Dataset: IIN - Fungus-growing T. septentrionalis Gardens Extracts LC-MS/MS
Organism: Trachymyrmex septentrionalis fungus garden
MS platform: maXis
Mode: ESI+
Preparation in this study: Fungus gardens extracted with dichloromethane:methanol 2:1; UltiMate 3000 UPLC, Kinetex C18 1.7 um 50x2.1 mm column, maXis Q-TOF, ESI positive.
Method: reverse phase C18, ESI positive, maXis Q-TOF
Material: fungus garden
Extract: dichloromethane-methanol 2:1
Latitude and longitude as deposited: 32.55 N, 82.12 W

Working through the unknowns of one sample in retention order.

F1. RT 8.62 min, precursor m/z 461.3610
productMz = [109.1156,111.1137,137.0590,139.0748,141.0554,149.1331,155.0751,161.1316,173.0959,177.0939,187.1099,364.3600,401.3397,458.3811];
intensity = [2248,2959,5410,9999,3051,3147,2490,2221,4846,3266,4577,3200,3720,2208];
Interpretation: The ion is C29H49O4+. Much of the strong signal is not assigned to this ion.

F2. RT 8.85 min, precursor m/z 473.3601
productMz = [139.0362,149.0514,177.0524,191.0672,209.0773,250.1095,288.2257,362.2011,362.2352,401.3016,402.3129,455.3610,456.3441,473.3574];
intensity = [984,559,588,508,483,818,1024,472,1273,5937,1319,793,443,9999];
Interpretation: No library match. Formula: undetermined.

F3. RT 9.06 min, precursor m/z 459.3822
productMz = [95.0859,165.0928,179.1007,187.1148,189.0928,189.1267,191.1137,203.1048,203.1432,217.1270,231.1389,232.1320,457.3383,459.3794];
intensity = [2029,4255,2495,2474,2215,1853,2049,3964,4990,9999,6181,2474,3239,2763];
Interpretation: Ion formula probably C30H51O3+. Much of the strong signal is not assigned to this ion.
